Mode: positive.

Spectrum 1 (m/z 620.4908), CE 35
81.070	7	C6H9+
89.059	16
95.085	13	C7H11+
124.006	30	C2H6NO3S+
133.085	15
252.268	14	C17H34N+
277.216	7	C18H29O2+
334.240	95	C17H36NO3S+
352.251	100	C17H38NO4S+
491.283	6
584.470	16	C34H66NO4S+
602.480	67	C34H68NO5S+
603.410	9
620.491	14	precursor
Annotation: C34H70NO6S+; most likely C34H69NO6S as [M+H]+. No structure assigned. Retention time: 4.3 min.
Structure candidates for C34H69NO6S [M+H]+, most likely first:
0.54 Sulfobacin A, CC(C)CCCCCCCCCCCC(O)CC(=O)NC(CS(=O)(=O)O)C(O)CCCCCCCCCCCC(C)C
0.09 CCCCCCCCCCCCCCCC(O)C(=O)NC(CS(=O)(=O)O)C(O)CCCCCCCCCCCCCC
0.37 something else

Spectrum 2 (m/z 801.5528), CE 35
219.174	100	C15H23O+
Annotation: Best ion formula, uncertain: C48H73N4O6+. Retention time: 4.4 min.
Structure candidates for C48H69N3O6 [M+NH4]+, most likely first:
0.30 Irganox 3114, CC(C)(C)c1cc(Cn2c(=O)n(Cc3cc(C(C)(C)C)c(O)c(C(C)(C)C)c3)c(=O)n(Cc3cc(C(C)(C)C)c(O)c(C(C)(C)C)c3)c2=O)cc(C(C)(C)C)c1O
0.70 something else

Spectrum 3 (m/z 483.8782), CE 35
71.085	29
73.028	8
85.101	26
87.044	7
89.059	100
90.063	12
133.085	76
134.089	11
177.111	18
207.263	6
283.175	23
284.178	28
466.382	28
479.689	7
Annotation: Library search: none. Formula: undetermined. Small ions: 89.059 C4H9O2+, 87.044 C4H7O2+, 85.101 C6H13+, 73.028 C3H5O2+, 71.085 C5H11+. Often a marker: 89.059 (polyethylene glycol unit); isomers are possible. The spectrum may be mixed. Retention time: 4.4 min.

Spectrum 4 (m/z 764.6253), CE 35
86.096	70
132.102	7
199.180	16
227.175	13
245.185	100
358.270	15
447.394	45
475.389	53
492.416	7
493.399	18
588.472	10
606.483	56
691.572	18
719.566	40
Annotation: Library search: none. Formula: undetermined. Neutral losses: C2H7N to 719.566. Small ions: 132.102 C6H14NO2+, 86.096 C5H12N+. Often a marker: 86.096 (leucine or isoleucine immonium); isomers are possible. Retention time: 4.4 min.

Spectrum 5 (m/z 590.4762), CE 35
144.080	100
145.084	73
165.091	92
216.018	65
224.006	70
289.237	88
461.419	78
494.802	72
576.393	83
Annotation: Best ion formula, uncertain: C36H64NO5+. Retention time: 4.4 min.

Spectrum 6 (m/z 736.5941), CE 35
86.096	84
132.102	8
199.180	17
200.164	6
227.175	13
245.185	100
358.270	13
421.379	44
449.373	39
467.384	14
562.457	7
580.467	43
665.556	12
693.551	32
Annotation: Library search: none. Formula: undetermined. Small ions: 132.102 C6H14NO2+, 86.096 C5H12N+. Often a marker: 86.096 (leucine or isoleucine immonium); isomers are possible. Retention time: 4.4 min.

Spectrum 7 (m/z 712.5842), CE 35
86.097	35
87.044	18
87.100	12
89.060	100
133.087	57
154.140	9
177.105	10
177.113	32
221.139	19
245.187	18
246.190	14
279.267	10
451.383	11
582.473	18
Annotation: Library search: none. Formula: undetermined. Small ions: 89.060 C4H9O2+, 87.044 C4H7O2+, 86.097 C5H12N+. Often a marker: 89.060 (polyethylene glycol unit), 86.097 (leucine or isoleucine immonium); isomers are possible. The spectrum may be mixed. Retention time: 4.4 min.

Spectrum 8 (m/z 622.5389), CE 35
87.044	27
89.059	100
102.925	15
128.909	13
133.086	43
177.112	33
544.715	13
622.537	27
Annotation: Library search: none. Formula: undetermined. Small ions: 89.059 C4H9O2+, 87.044 C4H7O2+. Often a marker: 89.059 (polyethylene glycol unit); isomers are possible. Retention time: 4.4 min.

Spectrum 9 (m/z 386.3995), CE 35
64.052	11
164.920	12
260.991	13
350.379	18
368.389	100	C24H50NO+
386.400	33	precursor
Annotation: Best ion formula, uncertain: C24H52NO2+. Retention time: 4.4 min.
Structure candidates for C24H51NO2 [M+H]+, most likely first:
0.10 22-(2-hydroxyethylamino)docosan-1-ol, OCCCCCCCCCCCCCCCCCCCCCCNCCO
0.90 something else

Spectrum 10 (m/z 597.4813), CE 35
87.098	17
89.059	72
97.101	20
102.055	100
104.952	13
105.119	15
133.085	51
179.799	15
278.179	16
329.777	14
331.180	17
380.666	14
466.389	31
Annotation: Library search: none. Formula: undetermined. Small ions: 102.055 C4H8NO2+, 97.101 C7H13+, 89.059 C4H9O2+. Often a marker: 89.059 (polyethylene glycol unit); isomers are possible. The spectrum may be mixed. Retention time: 4.4 min.

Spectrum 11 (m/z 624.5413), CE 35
85.101	27	C6H13+
87.044	21	C4H7O2+
89.059	100
117.091	16	C6H13O2+
133.085	54
168.867	10
168.875	9
177.112	28
376.394	10
390.410	10
425.179	11
451.394	11
503.170	11
560.503	14
Annotation: C34H74NO8+; most likely C34H70O8 as [M+NH4]+. No structure assigned. The spectrum may be mixed. Retention time: 4.4 min.

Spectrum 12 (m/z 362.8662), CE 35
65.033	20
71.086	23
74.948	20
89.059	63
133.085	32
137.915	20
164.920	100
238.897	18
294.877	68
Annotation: Reads as inorganic or metal-containing ion. The spectrum may be mixed. Retention time: 4.4 min.

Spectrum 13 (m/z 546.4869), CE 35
96.981	10
504.428	10
528.477	45	C35H62NO2+
546.489	100	precursor
Annotation: Best ion formula, uncertain: C35H64NO3+. Retention time: 4.4 min.
Structure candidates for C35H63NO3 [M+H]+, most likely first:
0.09 CCCCCCCCCCCCCCCC(=O)NC(CO)(CO)CCc1ccc(CCCCCCCC)cc1
0.91 something else

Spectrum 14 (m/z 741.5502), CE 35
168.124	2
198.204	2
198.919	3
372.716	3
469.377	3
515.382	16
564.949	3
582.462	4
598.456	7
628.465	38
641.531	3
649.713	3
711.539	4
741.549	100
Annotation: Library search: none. Formula: undetermined. Neutral losses: CH2O to 711.539. Small ions: 168.124 C7H14N5+. Retention time: 4.4 min.

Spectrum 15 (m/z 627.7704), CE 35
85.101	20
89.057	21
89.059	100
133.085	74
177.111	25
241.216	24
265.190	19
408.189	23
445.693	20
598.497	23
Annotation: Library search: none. Formula: undetermined. Small ions: 89.059 C4H9O2+, 85.101 C6H13+. Often a marker: 89.059 (polyethylene glycol unit); isomers are possible. Retention time: 4.4 min.

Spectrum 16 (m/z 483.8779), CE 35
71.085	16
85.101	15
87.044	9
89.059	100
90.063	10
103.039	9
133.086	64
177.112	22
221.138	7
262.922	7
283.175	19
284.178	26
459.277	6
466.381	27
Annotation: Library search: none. Formula: undetermined. Small ions: 103.039 C4H7O3+, 89.059 C4H9O2+, 87.044 C4H7O2+, 85.101 C6H13+, 71.085 C5H11+. Often a marker: 89.059 (polyethylene glycol unit); isomers are possible. The spectrum may be mixed. Retention time: 4.4 min.

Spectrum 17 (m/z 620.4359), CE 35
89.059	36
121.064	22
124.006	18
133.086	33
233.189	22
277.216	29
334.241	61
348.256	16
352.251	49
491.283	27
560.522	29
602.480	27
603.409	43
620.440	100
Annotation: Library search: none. Formula: undetermined. Neutral losses: NH3 to 603.409. Small ions: 121.064 C8H9O+, 89.059 C4H9O2+. Often a marker: 89.059 (polyethylene glycol unit); isomers are possible. Retention time: 4.4 min.

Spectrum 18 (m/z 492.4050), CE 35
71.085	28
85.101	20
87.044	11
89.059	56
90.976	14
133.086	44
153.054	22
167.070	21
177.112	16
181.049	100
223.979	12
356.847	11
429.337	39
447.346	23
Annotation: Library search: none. Formula: undetermined. Small ions: 167.070 C9H11O3+, 153.054 C8H9O3+, 89.059 C4H9O2+, 87.044 C4H7O2+, 85.101 C6H13+, 71.085 C5H11+. Often a marker: 89.059 (polyethylene glycol unit); isomers are possible. The spectrum may be mixed. Retention time: 4.4 min.

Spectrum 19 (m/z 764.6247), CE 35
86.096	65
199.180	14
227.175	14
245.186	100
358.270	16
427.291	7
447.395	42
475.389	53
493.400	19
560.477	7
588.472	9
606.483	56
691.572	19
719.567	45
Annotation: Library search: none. Formula: undetermined. Neutral losses: C2H7N to 719.567. Small ions: 86.096 C5H12N+. Often a marker: 86.096 (leucine or isoleucine immonium); isomers are possible. Retention time: 4.4 min.

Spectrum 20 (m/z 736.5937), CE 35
86.096	75	C5H12N+
199.180	15	C11H23N2O+
227.175	10	C12H23N2O2+
231.169	10	C11H23N2O3+
245.185	100	C12H25N2O3+
358.270	18	C18H36N3O4+
421.378	32
449.374	40	C25H54O4P+
467.384	18	C25H56O5P+
562.457	10	C31H65NO5P+
580.467	55	C31H67NO6P+
665.555	11	C36H78N2O6P+
693.551	30	C37H78N2O7P+
721.575	11
Annotation: Best ion formula, uncertain: C39H83N3O7P+. Another ion of the same compound would help confirm this. Retention time: 4.4 min.

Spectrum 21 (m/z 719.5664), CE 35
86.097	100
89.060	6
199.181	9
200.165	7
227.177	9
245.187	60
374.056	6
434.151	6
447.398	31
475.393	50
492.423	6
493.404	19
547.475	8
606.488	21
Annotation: Best ion formula, uncertain: C39H80N2O7P+. This scan alone may not settle the call. Retention time: 4.4 min.

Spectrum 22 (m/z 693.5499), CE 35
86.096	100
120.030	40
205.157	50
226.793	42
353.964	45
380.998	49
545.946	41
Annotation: The ion is C39H73N4O6+. This scan alone may not settle the call. Retention time: 4.4 min.

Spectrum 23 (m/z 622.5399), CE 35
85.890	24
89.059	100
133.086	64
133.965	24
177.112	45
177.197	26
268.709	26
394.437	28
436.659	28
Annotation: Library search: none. Formula: undetermined. Small ions: 89.059 C4H9O2+. Often a marker: 89.059 (polyethylene glycol unit); isomers are possible. Retention time: 4.4 min.

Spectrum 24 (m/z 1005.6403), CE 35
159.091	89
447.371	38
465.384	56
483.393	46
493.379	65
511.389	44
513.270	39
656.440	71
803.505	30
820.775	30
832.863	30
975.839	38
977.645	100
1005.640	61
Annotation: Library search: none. Formula: undetermined. Neutral losses: CO to 977.645. Small ions: 159.091 C10H11N2+. Often a marker: 159.091 (tryptophan immonium); isomers are possible. Retention time: 4.5 min.

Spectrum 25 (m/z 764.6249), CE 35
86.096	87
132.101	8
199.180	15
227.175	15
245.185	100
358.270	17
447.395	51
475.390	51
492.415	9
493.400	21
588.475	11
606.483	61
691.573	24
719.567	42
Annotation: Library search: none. Formula: undetermined. Neutral losses: C2H7N to 719.567. Small ions: 132.101 C6H14NO2+, 86.096 C5H12N+. Often a marker: 86.096 (leucine or isoleucine immonium); isomers are possible. Retention time: 4.5 min.

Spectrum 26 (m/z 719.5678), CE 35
86.097	100	C5H12N+
89.060	26
142.926	9
145.121	11	C8H17O2+
154.015	9
234.752	10
245.187	47
251.188	9
318.931	12
447.396	31	C26H56O3P+
475.393	30
525.507	12
614.496	11
Annotation: Best ion formula, uncertain: C39H80N2O7P+. This scan alone may not settle the call. Retention time: 4.5 min.

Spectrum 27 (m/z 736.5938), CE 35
86.096	87	C5H12N+
132.102	25	C6H14NO2+
184.073	10	C5H15NO4P+
199.180	19	C11H23N2O+
227.175	18	C12H23N2O2+
245.185	100	C12H25N2O3+
358.271	9
447.395	47	C26H56O3P+
475.390	49	C27H56O4P+
493.400	20	C27H58O5P+
547.472	15
606.483	62	C33H69NO6P+
691.573	15	C38H80N2O6P+
719.569	32	C39H80N2O7P+
Annotation: Best ion formula, uncertain: C39H83N3O7P+. Another ion of the same compound would help confirm this. Retention time: 4.5 min.

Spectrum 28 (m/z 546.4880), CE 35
81.070	14	C6H9+
133.086	16
137.159	13
233.066	13
308.084	12
528.477	30	C35H62NO2+
546.488	100	precursor
Annotation: Best ion formula, uncertain: C35H64NO3+. Retention time: 4.5 min.

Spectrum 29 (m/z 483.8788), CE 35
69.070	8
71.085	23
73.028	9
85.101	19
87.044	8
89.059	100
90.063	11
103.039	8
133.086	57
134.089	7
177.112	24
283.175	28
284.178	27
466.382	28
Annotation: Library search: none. Formula: undetermined. Small ions: 103.039 C4H7O3+, 89.059 C4H9O2+, 87.044 C4H7O2+, 85.101 C6H13+, 73.028 C3H5O2+, 71.085 C5H11+, 69.070 C5H9+. Often a marker: 89.059 (polyethylene glycol unit); isomers are possible. The spectrum may be mixed. Retention time: 4.5 min.

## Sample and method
Species: Homo sapiens
Instrument: Obitrap ID-X Tribrid
Method: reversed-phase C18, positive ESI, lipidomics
Time: 219 days post-mortem
Material: tibial bone
Clinical group: deceased body donor
Decomposition stage: Skeletonised
Project: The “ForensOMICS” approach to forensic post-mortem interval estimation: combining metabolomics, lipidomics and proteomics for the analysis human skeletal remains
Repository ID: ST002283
